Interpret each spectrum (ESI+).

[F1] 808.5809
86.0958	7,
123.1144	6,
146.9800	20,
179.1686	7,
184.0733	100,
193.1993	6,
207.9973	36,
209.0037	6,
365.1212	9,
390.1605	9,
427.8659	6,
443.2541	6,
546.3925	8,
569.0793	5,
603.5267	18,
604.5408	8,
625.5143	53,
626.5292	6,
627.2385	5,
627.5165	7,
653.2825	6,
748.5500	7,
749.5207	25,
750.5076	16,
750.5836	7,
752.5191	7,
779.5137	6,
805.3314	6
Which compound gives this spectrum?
Best ion formula, uncertain: C44H84NNaO8P+. Class: Glycerophospholipids. RT = 470 s.
Peak assignments: 752.5191 = C40H76NNaO8P+ (loss of C4H8); 750.5076 = C40H74NNaO8P+ (loss of C4H10); 207.9973 = C3H8NNaO6P+; 86.0958 = C5H12N+

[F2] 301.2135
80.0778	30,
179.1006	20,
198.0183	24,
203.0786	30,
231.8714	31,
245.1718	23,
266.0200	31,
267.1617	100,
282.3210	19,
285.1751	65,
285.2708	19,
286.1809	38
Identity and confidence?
Best ion formula, uncertain: C18H30NaO2+. This scan alone may not settle the call. Some main peaks are unassigned, so the spectrum may be mixed. RT = 462 s

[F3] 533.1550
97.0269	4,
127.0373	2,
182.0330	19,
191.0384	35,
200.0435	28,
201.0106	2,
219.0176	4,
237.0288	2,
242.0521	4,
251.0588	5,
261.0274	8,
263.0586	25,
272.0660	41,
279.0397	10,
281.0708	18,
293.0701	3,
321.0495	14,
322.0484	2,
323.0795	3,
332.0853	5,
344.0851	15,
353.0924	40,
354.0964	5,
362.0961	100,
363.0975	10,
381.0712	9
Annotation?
Neutral losses: C6H12O6 to 353.0924. Formula candidates: C20H29N4O11S+ 0.14. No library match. RT = 23 s

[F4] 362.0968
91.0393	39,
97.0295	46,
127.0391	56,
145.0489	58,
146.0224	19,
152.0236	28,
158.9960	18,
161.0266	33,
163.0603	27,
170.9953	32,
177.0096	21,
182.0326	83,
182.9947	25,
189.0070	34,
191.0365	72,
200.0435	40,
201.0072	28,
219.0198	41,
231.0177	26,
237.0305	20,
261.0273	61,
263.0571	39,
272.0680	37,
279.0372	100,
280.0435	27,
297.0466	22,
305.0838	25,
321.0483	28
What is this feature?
Neutral losses: C6H10O5 to 200.0435, C6H12O6 to 182.0326. Low-mass fragments fit 127.0391 C6H7O3+, 91.0393 C3H7O3+. No confident formula. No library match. RT = 23 s

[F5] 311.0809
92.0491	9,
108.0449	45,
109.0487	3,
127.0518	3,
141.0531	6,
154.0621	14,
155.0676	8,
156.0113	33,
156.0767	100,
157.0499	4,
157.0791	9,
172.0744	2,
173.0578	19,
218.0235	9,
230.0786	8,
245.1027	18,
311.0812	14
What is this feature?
Likely Sulfadimethoxine, COc1cc(NS(=O)(=O)c2ccc(N)cc2)nc(OC)n1 (C12H14N4O4S, [M+H]+). Class: Benzene and substituted derivatives. RT = 233 s.
Peak assignments: 311.0812 = C12H15N4O4S+ precursor; 245.1027 = C12H13N4O2+ (loss of H2O2S); 218.0235 = C6H8N3O4S+ (*S(=O)(=O)Nc1cc(OC)nc(OC)n1); 173.0578 = C9H7N3O+•; 156.0767 = C6H10N3O2+ (*Nc1cc(OC)nc(OC)n1); 156.0113 = C6H6NO2S+ (*S(=O)(=O)c1ccc(N)cc1); 108.0449 = C6H6NO+; 92.0491 = C6H6N+ (*c1ccc(N)cc1)
Candidates for C12H14N4O4S [M+H]+, with the chance of each: 0.78 Sulfadimethoxine, COc1cc(NS(=O)(=O)c2ccc(N)cc2)nc(OC)n1; 0.09 sulphamoprine, COc1cc(OC)nc(NS(=O)(=O)c2ccc(N)cc2)n1; 0.05 Sulfadoxine, COc1ncnc(NS(=O)(=O)c2ccc(N)cc2)c1OC; 0.08 other

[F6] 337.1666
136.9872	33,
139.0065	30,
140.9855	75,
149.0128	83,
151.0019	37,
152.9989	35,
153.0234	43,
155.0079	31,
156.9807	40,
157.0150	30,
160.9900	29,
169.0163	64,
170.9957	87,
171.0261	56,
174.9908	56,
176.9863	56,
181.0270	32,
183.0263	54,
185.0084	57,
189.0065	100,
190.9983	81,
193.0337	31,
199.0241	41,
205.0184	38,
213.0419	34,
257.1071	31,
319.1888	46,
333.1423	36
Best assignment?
Likely metal adduct ion. This scan alone may not settle the call. RT = 487 s

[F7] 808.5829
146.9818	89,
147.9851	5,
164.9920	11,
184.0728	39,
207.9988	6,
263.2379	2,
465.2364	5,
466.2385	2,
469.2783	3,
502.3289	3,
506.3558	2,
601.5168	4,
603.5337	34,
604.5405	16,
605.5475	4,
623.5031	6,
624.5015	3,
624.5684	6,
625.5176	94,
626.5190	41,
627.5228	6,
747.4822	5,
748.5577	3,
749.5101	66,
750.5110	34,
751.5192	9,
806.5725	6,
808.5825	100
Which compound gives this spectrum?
Composition C44H84NNaO8P+; not identified further. Class: Glycerophospholipids. RT = 512 s.
Peak assignments: 808.5825 = C44H84NNaO8P+ precursor; 749.5101 = C41H75NaO8P+ (loss of C3H9N); 465.2364 = C23H39NaO6P+; 207.9988 = C3H8NNaO6P+; 164.9920 = C2H7NaO5P+; 146.9818 = C2H5NaO4P+

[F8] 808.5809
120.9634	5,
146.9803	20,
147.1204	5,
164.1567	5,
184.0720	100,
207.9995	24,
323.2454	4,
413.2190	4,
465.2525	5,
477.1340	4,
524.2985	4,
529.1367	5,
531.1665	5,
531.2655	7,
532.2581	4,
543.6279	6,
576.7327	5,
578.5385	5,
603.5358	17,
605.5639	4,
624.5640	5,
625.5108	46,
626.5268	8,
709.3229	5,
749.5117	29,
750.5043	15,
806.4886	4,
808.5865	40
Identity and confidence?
Best ion formula, uncertain: C44H84NNaO8P+. RT = 489 s

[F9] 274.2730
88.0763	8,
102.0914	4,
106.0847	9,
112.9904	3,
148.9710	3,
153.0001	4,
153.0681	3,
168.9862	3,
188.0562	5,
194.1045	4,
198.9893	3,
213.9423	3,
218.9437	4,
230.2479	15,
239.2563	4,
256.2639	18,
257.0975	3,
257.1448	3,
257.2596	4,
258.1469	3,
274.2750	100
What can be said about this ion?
Tentatively Lauryldiethanolamine, CCCCCCCCCCCCN(CCO)CCO or a related isomer (C16H35NO2, [M+H]+). RT = 319 s

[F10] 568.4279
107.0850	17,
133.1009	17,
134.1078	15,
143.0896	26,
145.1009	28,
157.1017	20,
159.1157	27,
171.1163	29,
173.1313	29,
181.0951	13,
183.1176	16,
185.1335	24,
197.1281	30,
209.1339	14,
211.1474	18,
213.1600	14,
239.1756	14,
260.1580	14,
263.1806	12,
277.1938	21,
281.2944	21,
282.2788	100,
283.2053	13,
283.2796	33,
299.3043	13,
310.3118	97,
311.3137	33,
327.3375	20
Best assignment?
Low-mass fragments fit 171.1163 C13H15+, 157.1017 C12H13+, 145.1009 C11H13+, 133.1009 C10H13+, 107.0850 C8H11+. No confident formula. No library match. RT = 550 s

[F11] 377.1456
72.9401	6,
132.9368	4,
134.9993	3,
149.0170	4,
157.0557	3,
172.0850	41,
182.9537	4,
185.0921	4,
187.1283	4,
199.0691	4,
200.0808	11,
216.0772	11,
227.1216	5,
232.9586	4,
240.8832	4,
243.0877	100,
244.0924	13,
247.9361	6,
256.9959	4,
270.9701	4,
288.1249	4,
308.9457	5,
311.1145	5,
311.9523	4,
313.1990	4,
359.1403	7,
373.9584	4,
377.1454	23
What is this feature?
[M+H]+ of C17H20N4O6; best candidate, uncertain: Riboflavin, Cc1cc2nc3c(=O)[nH]c(=O)nc-3n(CC(O)C(O)C(O)CO)c2cc1C. Class: Pteridines and derivatives. This scan alone may not settle the call. RT = 168 s.
Peak assignments: 377.1454 = C17H21N4O6+ precursor; 311.1145 = C16H15N4O3+ (loss of CH6O3); 216.0772 = C11H10N3O2+; 185.0921 = C8H13N2O3+
Candidates for C17H20N4O6 [M+H]+, with the chance of each: 0.54 Riboflavin, Cc1cc2nc3c(=O)[nH]c(=O)nc-3n(CC(O)C(O)C(O)CO)c2cc1C; 0.05 Cc1ccc2c(nc3c(=O)[nH]c(=O)nc-3n2CC(O)C(O)C(O)CO)c1C; 0.41 other

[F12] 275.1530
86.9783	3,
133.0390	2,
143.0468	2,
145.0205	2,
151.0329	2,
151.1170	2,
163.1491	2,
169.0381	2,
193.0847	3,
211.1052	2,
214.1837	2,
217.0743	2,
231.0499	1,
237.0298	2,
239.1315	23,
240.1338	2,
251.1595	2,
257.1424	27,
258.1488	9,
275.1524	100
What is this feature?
Neutral losses: H2O to 257.1424, 2 H2O to 239.1315. No confident formula. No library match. RT = 418 s

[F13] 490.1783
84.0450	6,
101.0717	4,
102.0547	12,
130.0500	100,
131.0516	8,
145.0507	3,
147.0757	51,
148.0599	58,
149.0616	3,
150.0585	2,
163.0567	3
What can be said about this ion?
Reads as magnesium adduct ion (MgC17H30N4O11+). RT = 21 s

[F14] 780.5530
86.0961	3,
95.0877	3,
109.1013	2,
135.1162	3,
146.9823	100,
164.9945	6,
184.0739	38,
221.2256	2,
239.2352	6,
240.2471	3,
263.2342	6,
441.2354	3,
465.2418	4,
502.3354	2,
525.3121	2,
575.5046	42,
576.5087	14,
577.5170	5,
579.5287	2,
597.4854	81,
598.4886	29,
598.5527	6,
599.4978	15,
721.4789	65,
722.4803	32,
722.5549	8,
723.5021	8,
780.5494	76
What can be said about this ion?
A weak lead: PC 34:2, C42H80NO8P, [M+Na]+. RT = 514 s.
Peak assignments: 780.5494 = C42H80NNaO8P+ precursor; 721.4789 = C39H71NaO8P+ (loss of C3H9N); 598.5527 = C38H73NNaO2+; 575.5046 = C37H67O4+; 263.2342 = C16H32NaO+; 146.9823 = C2H5NaO4P+

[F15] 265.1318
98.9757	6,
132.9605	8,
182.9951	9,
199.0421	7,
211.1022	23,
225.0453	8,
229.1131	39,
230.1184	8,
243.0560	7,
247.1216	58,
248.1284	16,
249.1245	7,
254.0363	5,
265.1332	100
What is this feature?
Best ion formula, uncertain: C17H17N2O+. This scan alone may not settle the call. RT = 368 s

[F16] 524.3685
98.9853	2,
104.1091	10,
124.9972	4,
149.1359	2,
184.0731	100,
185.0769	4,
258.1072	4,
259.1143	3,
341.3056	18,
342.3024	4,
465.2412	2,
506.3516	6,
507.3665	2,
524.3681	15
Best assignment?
Composition C26H55NO7P+; not identified further. This scan alone may not settle the call. RT = 428 s.
Peak assignments: 524.3681 = C26H55NO7P+ precursor; 341.3056 = C21H41O3+; 184.0731 = C5H15NO4P+

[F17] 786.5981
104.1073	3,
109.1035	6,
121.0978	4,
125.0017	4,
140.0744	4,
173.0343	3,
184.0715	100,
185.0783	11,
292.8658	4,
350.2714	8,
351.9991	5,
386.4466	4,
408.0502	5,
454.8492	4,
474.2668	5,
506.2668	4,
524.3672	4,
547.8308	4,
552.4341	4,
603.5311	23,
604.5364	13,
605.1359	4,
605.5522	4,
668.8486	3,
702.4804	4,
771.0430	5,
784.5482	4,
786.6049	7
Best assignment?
Composition C44H85NO8P+; not identified further. RT = 384 s

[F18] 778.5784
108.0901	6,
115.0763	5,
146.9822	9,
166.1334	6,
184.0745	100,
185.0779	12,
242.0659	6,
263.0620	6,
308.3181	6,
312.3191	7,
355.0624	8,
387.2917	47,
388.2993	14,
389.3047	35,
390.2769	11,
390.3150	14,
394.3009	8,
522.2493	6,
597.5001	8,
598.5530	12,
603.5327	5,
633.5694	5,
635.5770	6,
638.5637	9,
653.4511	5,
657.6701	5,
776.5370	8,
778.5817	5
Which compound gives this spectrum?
Best ion formula, uncertain: C45H81NO7P+. This scan alone may not settle the call. RT = 565 s

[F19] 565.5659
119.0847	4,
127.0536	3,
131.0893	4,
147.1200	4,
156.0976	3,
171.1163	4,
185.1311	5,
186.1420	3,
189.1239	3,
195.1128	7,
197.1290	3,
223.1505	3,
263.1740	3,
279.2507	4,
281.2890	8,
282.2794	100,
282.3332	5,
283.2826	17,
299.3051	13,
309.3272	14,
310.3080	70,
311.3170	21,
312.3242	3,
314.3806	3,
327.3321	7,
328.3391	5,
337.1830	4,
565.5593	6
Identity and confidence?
Tentatively N-[2-(hexadecanoylamino)ethyl]octadecanamide, CCCCCCCCCCCCCCCCCC(=O)NCCNC(=O)CCCCCCCCCCCCCCC or a related isomer (C36H72N2O2, [M+H]+). This scan alone may not settle the call. RT = 549 s.
Peak assignments: 309.3272 = C20H41N2+; 299.3051 = C18H39N2O+; 282.2794 = C18H36NO+; 171.1163 = C13H15+
Candidates for C36H72N2O2 [M+H]+, with the chance of each: 0.69 N-[2-(hexadecanoylamino)ethyl]octadecanamide, CCCCCCCCCCCCCCCCCC(=O)NCCNC(=O)CCCCCCCCCCCCCCC; 0.31 other

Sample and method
Source: Homo sapiens
Acquired on: maXis
Material: breast milk
Method: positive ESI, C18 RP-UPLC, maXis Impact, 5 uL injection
Extract: methanol-water (4:1)
Clinical group: healthy
Keywords: breast milk, GNPS, SEED CMI
MassIVE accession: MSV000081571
